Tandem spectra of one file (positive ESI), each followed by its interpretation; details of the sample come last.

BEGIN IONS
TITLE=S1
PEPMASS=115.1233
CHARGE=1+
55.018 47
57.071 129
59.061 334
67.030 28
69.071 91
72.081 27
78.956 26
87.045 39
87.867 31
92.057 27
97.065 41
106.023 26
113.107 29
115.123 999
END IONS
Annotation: Best ion formula, uncertain: C6H15N2+. Confidence 0.86. Observed at 252 s.
Structure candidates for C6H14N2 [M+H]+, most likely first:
- 1-N'-tert-butylethene-1,1-diamine, C=C(N)NC(C)(C)C 15%
- 1-tert-butyldiazetidine, CC(C)(C)N1CCN1 6%
- N'-tert-butylethanimidamide, CC(N)=NC(C)(C)C 5%
- other 74%

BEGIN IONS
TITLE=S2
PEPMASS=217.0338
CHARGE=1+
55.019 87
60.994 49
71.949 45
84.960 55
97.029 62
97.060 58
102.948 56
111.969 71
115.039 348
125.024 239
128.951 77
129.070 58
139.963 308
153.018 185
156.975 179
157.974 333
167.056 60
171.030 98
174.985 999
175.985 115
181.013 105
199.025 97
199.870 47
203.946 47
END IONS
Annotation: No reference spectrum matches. Formula: undetermined. Losses from the precursor: 2 H2O to 181.013, CH2O2 + H2O to 153.018. By mass alone: 171.030 C7H7O5+, 125.024 C6H5O3+, 115.039 C5H7O3+, 97.029 C5H5O2+, 55.019 C3H3O+. Observed at 294 s.

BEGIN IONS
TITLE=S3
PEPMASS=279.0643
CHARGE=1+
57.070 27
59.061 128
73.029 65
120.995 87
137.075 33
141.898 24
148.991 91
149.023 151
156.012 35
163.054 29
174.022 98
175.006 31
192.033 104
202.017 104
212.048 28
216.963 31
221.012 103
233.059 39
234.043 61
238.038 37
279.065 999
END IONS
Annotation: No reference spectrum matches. Tentative formulas, best first: C9H15N2O6S+ (score 0.75, explains 90%); C12H12ClN4O2+ (score 0.23, explains 70%). The first would be C9H14N2O6S as [M+H]+. Losses from the precursor: CH3NO to 234.043, CH2O2 to 233.059. By mass alone: 73.029 C3H5O2+, 59.061 C2H7N2+, 57.070 C4H9+. Observed at 240 s.

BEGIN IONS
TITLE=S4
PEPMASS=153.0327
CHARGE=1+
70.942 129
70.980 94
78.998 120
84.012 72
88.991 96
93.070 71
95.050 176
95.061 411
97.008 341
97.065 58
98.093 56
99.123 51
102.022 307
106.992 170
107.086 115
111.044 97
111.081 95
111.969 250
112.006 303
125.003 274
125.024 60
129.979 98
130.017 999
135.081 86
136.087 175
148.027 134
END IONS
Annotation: Reads as metal adduct ion. Confidence 0.53. Observed at 240 s.

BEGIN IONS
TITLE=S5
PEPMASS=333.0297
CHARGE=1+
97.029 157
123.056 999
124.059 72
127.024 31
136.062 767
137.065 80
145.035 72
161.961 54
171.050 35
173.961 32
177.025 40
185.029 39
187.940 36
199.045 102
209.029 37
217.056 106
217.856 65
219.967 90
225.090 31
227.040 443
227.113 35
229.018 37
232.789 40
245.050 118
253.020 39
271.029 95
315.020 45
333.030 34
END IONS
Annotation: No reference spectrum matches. Formula: undetermined. By mass alone: 123.056 C6H7N2O+, 97.029 C5H5O2+. Observed at 254 s.

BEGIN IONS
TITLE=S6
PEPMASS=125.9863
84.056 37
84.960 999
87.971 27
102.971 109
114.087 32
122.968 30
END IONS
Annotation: Reads as inorganic or metal-containing ion. Confidence 0.80. Observed at 246 s.

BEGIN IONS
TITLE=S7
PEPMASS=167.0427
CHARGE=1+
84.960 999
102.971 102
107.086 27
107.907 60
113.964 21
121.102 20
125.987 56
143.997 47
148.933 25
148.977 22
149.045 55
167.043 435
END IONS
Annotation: Composition C5H8N2NaO3+; not identified further. This ion alone may not settle the call. Some main peaks are unassigned, so the spectrum may be mixed. Observed at 244 s.

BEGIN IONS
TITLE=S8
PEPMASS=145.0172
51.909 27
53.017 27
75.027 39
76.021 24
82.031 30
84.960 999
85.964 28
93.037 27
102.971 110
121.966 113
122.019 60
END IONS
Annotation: Reads as inorganic or metal-containing ion. Confidence 0.80. Observed at 265 s.

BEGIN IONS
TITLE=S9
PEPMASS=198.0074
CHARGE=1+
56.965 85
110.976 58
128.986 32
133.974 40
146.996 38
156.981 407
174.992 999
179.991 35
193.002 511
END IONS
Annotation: Probably not a sample metabolite as such: calcium adduct ion, CaC6H8NO4+. Confidence 0.94. Observed at 254 s.

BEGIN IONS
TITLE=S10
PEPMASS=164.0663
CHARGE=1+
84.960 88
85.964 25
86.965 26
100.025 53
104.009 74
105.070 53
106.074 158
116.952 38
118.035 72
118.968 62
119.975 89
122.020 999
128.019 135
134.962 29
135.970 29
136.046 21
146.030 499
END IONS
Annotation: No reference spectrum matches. Formula: undetermined. Losses from the precursor: C3H6 to 122.020. By mass alone: 105.070 C8H9+. Observed at 256 s.

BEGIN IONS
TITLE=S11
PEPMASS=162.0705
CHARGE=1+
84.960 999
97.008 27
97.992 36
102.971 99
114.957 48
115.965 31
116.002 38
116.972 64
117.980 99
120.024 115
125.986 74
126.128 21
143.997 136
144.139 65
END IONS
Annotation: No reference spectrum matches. Formula: undetermined. Losses from the precursor: C3H6 to 120.024. Observed at 286 s.

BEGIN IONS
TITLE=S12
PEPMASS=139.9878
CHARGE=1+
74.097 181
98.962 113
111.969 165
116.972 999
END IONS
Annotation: Reads as inorganic or metal-containing ion. Confidence 0.80. Observed at 290 s.

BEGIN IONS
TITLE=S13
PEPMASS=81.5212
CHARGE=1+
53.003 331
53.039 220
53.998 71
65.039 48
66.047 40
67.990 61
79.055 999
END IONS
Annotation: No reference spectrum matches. Formula: undetermined. Observed at 273 s.

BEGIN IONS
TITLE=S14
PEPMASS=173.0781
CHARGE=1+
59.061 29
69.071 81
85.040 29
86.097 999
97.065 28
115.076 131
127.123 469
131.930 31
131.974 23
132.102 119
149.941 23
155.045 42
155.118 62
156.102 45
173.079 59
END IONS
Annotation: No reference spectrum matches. Formula: undetermined. Observed at 254 s.

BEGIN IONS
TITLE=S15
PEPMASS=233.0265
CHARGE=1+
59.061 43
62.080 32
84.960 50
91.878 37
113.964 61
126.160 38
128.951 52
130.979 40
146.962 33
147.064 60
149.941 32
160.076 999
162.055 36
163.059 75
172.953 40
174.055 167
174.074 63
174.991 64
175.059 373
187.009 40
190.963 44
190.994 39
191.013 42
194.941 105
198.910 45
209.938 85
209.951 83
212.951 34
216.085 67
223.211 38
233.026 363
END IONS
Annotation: Best ion formula, uncertain: C6H10NaO8+. This spectrum alone may not be enough to confirm it. Some main peaks are unassigned, so the spectrum may be mixed. Observed at 256 s.

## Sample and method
Organism: Gossypium
MS platform: Q Exactive
Preparation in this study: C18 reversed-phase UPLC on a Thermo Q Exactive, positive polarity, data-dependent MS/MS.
Material: cotton leaves
Method: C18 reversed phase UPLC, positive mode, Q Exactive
Dataset: Massive Cotton pos gutcontent faeces
